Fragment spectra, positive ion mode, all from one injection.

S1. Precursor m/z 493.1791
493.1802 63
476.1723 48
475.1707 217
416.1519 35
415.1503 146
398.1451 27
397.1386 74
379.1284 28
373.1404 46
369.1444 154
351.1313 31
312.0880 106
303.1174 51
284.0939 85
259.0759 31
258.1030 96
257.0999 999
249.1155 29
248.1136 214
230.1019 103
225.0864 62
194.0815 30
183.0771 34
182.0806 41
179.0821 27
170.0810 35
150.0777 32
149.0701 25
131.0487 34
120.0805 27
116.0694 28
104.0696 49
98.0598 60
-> Mass differences fit H2O to 475.1707. Formula candidates: C23H29N2O10+ (100% of fragment height). Retention 215 s.

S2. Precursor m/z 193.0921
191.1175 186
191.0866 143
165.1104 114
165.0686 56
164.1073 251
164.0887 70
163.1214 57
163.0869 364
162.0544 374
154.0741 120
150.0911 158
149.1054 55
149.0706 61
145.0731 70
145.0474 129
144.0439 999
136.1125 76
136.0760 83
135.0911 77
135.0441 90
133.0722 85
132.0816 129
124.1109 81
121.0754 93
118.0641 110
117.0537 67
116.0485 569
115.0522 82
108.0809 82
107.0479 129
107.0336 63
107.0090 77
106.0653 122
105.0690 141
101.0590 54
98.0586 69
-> Unknown. Retention 131 s.

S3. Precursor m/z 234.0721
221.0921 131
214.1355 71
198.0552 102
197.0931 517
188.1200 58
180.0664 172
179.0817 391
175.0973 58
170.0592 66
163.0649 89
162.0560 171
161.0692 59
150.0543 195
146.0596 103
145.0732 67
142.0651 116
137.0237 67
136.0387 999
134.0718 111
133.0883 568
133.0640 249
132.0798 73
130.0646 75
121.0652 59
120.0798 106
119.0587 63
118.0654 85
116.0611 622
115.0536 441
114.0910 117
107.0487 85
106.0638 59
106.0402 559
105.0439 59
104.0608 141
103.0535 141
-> Formula candidates: C12H12NO4+ (79% of fragment height). Retention 265 s.

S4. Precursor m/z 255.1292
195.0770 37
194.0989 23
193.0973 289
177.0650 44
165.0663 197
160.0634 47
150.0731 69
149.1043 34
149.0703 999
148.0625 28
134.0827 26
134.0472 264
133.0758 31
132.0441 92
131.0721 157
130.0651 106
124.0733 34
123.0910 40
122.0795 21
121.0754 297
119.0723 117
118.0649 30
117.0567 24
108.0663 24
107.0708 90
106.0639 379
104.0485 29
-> Formula candidates: C12H19N2O4+ (96% of fragment height). Retention 145 s.

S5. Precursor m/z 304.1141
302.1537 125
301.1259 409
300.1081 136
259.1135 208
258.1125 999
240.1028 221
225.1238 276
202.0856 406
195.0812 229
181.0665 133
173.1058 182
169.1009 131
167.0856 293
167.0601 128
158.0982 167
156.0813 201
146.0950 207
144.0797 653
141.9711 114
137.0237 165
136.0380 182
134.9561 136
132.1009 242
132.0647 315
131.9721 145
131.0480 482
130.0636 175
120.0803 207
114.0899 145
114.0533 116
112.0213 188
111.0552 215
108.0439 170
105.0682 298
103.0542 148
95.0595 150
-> Formula candidates: C16H18NO5+ (78% of fragment height). The first would be C16H17NO5 as [M+H]+. Retention 245 s.

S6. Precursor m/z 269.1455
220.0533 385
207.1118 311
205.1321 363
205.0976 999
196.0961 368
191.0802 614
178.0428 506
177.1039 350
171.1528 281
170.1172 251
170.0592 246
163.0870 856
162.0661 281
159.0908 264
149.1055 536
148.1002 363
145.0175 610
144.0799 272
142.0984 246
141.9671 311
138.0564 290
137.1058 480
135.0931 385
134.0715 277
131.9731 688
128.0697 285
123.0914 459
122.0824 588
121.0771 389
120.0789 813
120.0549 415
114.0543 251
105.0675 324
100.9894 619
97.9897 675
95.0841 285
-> Mass differences fit CH2O2 + H2O to 205.1321, C5H8O4 to 137.1058. Retention 229 s.

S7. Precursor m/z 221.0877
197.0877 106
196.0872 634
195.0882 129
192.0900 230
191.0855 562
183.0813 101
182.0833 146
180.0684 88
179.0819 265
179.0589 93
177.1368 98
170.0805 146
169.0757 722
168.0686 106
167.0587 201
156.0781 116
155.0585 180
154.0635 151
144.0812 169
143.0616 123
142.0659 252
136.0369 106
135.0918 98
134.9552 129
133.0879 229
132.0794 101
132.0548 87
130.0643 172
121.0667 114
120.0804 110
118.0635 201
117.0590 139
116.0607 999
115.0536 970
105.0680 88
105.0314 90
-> Formula candidates: C9H12F3N2O+ (58% of fragment height). Retention 270 s.

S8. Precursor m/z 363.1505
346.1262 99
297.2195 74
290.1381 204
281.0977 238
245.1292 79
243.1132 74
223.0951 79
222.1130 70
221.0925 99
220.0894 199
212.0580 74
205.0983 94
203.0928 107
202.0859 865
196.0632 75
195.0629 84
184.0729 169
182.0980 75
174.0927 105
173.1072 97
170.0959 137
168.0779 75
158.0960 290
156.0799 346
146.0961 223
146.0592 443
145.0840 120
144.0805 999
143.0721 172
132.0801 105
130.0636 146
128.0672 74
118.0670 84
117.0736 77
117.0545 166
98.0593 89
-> Best ion formula, uncertain: C18H23N2O6+. Confidence 0.63. Retention 158 s.

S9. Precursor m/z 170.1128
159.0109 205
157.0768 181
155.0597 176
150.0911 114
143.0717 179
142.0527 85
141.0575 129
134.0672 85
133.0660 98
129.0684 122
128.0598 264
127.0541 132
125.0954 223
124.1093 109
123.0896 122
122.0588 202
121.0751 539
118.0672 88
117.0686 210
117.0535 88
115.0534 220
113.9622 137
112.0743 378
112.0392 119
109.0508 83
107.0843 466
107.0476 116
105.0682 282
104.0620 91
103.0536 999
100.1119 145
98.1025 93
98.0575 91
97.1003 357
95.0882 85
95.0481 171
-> By mass alone: 97.1003 C7H13+. Retention 259 s.

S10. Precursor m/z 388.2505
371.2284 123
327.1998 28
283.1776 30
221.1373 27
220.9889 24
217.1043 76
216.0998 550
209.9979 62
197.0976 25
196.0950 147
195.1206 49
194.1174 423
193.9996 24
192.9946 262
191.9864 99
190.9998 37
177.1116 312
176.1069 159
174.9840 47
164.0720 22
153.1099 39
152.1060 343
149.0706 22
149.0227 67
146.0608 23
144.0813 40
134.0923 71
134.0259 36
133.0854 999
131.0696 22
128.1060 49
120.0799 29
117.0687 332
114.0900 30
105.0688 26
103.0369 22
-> Best ion formula, uncertain: C16H38NO9+. Confidence 0.64. Retention 253 s.

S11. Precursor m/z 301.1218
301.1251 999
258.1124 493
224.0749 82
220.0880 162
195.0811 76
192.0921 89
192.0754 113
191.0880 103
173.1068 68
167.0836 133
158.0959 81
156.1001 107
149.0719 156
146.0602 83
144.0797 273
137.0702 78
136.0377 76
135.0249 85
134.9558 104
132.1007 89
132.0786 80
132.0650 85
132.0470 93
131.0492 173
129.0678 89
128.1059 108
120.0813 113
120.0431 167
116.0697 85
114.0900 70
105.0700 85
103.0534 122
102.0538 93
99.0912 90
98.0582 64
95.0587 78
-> By mass alone: 116.0697 C5H10NO2+, 102.0538 C4H8NO2+, 99.0912 C5H11N2+. Retention 247 s.

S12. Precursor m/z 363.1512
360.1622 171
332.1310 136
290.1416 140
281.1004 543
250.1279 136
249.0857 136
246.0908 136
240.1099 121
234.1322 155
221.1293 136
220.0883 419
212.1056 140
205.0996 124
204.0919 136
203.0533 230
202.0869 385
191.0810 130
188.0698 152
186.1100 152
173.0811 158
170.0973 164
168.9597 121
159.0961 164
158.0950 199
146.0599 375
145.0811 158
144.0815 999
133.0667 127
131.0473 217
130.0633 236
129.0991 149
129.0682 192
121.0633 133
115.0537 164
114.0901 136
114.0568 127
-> Best ion formula, uncertain: C18H23N2O6+. Another ion of the same compound would help confirm this. Confidence 0.82. Retention 124 s.

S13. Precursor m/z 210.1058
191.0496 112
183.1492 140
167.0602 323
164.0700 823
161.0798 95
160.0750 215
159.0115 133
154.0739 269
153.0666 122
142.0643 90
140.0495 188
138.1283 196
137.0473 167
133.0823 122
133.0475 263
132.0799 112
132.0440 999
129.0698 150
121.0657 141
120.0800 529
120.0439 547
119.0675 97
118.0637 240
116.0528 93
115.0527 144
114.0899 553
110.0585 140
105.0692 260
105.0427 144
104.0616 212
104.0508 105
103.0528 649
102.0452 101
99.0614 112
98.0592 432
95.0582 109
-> No annotation. Retention 259 s.

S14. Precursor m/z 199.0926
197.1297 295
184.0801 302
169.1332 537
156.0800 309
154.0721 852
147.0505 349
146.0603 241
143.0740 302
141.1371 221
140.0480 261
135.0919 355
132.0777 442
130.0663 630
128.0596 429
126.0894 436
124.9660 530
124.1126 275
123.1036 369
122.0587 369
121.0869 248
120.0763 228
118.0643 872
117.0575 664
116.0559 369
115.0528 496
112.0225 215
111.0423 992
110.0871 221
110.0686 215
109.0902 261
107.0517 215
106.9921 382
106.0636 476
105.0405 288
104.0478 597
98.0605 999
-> Best ion formula, uncertain: C9H12N4Na+. Another ion of the same compound would help confirm this. Some main peaks are unassigned, so the spectrum may be mixed. Retention 224 s.

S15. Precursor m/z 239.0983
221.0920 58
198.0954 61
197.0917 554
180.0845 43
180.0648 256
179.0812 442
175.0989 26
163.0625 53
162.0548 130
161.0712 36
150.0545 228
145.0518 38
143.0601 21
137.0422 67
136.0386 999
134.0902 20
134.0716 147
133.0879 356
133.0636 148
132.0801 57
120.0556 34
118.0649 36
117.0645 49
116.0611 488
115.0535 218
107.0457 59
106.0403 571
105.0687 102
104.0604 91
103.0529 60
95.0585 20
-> Formula candidates: C11H15N2O4+ (94% of fragment height). Retention 266 s.

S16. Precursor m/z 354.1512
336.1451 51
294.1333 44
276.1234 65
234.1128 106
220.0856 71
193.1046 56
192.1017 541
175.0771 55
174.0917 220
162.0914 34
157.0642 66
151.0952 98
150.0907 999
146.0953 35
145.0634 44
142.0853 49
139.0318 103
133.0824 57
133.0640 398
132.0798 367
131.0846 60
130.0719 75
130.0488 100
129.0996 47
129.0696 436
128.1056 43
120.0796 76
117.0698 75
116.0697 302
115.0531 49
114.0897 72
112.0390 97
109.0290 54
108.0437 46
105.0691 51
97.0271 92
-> Mass differences fit C6H10O5 to 192.1017, C6H12O6 to 174.0917. Best ion formula, uncertain: C17H24NO7+. Confidence 0.84. Retention 263 s.

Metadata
Organism: Photorhabdus or Xenorhabdus
Acquired on: impact
Study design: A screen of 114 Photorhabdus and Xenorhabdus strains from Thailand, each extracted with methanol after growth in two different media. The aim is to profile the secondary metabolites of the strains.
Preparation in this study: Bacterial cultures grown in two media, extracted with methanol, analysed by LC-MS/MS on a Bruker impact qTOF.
Method: Bruker impact qTOF LC-MS/MS
Extract: methanol
Material: bacterial culture extract
Title: PhotoXeno Thai screen
